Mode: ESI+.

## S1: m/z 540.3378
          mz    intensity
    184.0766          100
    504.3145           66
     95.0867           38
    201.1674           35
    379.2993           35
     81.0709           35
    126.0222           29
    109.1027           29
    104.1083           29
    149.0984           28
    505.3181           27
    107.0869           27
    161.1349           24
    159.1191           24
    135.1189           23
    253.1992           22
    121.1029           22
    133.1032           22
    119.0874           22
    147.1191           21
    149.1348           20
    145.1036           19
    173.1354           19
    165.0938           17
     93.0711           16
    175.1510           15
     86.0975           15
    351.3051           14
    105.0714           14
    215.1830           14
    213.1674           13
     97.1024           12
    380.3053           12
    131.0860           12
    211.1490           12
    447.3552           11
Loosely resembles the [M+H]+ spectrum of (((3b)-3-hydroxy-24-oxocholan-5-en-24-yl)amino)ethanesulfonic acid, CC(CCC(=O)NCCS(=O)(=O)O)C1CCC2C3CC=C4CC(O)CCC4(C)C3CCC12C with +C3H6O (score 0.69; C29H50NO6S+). Losses from the precursor: 2 H2O to 504.3145. Small ions: 131.0860 C10H11+, 95.0867 C7H11+, 86.0975 C5H12N+, 81.0709 C6H9+. RT = 4.7 min

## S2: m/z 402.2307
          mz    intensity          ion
    277.2155          100  C18H29O2+
    126.0220           66  C2H8NO3S+
    121.1012           31     C9H13+
    135.1169           25    C10H15+
     81.0700           24      C6H9+
     95.0855           23     C7H11+
    278.2190           22
     67.0545           20      C5H7+
     93.0698           18      C7H9+
    402.2306           16  precursor
    107.0855           16     C8H11+
    109.1012           13     C8H13+
    133.1013           12    C10H13+
    149.1325           11    C11H17+
     79.0543           10      C6H7+
    147.1169           10    C11H15+
    259.2052            9   C18H27O+
    119.0855            9     C9H11+
     83.0856            8     C6H11+
    159.1167            8    C12H15+
    249.2209            8   C17H29O+
    145.1013            7    C11H13+
     91.0541            7      C7H7+
     69.0702            7      C5H9+
    105.0699            7      C8H9+
    131.0857            6    C10H11+
    161.1324            6    C12H17+
    175.1482            6    C13H19+
    241.1951            5    C18H25+
    367.2997            5
    123.1168            4     C9H15+
     55.0547            4      C4H7+
     97.1011            4     C7H13+
    165.1274            4
    185.1326            3
    151.1119            3
Tentatively the lipid FA 18:3;O amide of taurine (C20H35NO5S, [M+H]+). Confidence 0.62. RT = 4.7 min

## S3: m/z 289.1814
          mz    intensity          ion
     95.0855          100     C7H11+
    165.1638           95    C12H21+
    189.1639           94    C14H21+
     81.0700           88      C6H9+
    109.1012           79     C8H13+
    133.1013           51    C10H13+
    207.1745           41 C14H23O+ (loss of C4H2O2)
    119.0856           40     C9H11+
     67.0545           40      C5H7+
     69.0701           37      C5H9+
    107.0855           37     C8H11+
    147.1169           33    C11H15+
    123.1168           31     C9H15+
     83.0856           30     C6H11+
     93.0698           26      C7H9+
    121.1013           26     C9H13+
     97.1011           25     C7H13+
    105.0698           21      C8H9+
    161.1326           20    C12H17+
    135.1171           20    C10H15+
    190.1675           18
     91.0541           17      C7H7+
    163.1480           17    C12H19+
    137.0965           15    C9H13O+
     55.0548           15      C4H7+
    149.0965           14   C10H13O+
    166.1672           14
    271.1761           13
    289.1834           13
    149.1326           12    C11H17+
    151.1139           11
     79.0544           11      C6H7+
     97.0657           11     C6H9O+
     57.0707           10      C4H9+
    271.2083           10
    166.0883           10
C18H25O3+; most likely C18H24O3 as [M+H]+. No structure assigned. A better scan would help confirm this. Confidence 0.80. RT = 4.8 min

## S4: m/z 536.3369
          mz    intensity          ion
    184.0734          100 C5H15NO4P+
    104.1070           88   C5H14NO+
     86.0965           20    C5H12N+
    536.3369           14  precursor
    124.9999            6   C2H6O4P+
    105.1104            5
     95.0854            5     C7H11+
    185.0769            4
     60.0811            4    C3H10N+
     81.0699            4
    107.0856            4
    121.1013            3
    148.0604            3
    126.0222            3
    109.1013            3
    518.3224            3
    145.1013            3
     93.0699            3
    133.1010            3
    147.1169            2
     67.0545            2
    105.0700            2
    119.0856            2
    159.1172            2
    161.1325            2
     69.0702            2
     71.0858            2
Tentatively the lipid LPC 18:2;O (C26H50NO8P, [M+H]+). Confidence 0.92. RT = 4.8 min

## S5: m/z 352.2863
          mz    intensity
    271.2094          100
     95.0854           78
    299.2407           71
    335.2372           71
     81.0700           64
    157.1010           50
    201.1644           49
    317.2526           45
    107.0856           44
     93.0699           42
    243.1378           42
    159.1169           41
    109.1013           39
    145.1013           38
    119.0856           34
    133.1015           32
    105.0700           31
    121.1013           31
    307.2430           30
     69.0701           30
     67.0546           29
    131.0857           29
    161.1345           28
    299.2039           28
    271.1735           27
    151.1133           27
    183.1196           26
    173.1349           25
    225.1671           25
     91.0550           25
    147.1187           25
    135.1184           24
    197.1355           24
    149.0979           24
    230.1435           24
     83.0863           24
Best ion formula, uncertain: C21H38NO3+. Much of the strong signal is not assigned to this ion. RT = 4.8 min

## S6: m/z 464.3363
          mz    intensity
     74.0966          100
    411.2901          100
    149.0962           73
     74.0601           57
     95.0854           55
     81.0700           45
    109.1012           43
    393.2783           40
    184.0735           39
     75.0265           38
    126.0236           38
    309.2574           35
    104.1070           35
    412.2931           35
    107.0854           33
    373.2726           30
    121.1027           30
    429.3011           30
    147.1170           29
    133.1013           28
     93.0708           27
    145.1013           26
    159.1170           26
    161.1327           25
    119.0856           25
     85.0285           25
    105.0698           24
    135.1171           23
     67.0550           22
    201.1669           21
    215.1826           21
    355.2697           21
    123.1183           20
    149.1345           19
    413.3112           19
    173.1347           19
Formula candidates: C27H46NO5+ (78% of fragment height). Under C27H46NO5+: main product ions: 429.3011 C27H41O4+, 411.2901 C27H39O3+, 393.2783 C27H37O2+, 373.2726 C24H37O3+, 161.1327 C12H17+, 159.1170 C12H15+, 149.0962 C10H13O+, 147.1170 C11H15+, 145.1013 C11H13+, 135.1171 C10H15+, 133.1013 C10H13+, 119.0856 C9H11+, 109.1012 C8H13+, 107.0854 C8H11+, 105.0698 C8H9+, 104.1070 C5H14NO+, 95.0854 C7H11+, 93.0708 C7H9+, 85.0285 C4H5O2+, 81.0700 C6H9+, 74.0966 C4H12N+, 74.0601 C3H8NO+, 67.0550 C5H7+. Losses from the precursor: H2O + NH3 to 429.3011, C3H9NO2 to 373.2726. RT = 4.8 min

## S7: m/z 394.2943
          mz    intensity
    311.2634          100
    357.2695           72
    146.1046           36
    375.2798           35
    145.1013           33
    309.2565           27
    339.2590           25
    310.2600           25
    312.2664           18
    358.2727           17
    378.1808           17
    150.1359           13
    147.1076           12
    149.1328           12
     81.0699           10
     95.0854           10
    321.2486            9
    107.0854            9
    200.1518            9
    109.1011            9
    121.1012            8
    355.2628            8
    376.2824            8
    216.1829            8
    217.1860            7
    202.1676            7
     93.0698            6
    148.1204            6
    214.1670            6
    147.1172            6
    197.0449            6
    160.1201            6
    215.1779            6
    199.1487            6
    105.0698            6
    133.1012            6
Composition C23H40NO4+; not identified further. A better scan would help confirm this. RT = 4.9 min

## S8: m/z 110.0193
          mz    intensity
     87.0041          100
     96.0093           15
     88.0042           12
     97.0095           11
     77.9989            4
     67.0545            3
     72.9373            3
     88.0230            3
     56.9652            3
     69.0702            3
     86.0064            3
Probably not a sample metabolite as such: magnesium adduct ion, MgC2H4N3O+. A better scan would help confirm this. Confidence 0.89. RT = 4.9 min

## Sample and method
Source: Mus musculus
Instrument: Q-Exactive
Preparation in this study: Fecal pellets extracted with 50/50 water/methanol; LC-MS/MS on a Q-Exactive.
Latitude and longitude as deposited: 32.84 N, 117.26 W
Setting: In chamber
Extract: 50/50 water/methanol
Genotype: LDLR knockout
Medium: high-fat diet
Cage: 1
Material: feces
Time: collection 13
Dose: 8 weeks
Treatment: intermittent hypoxia (IHH)
Data set: Mouse Fecal Metabolites
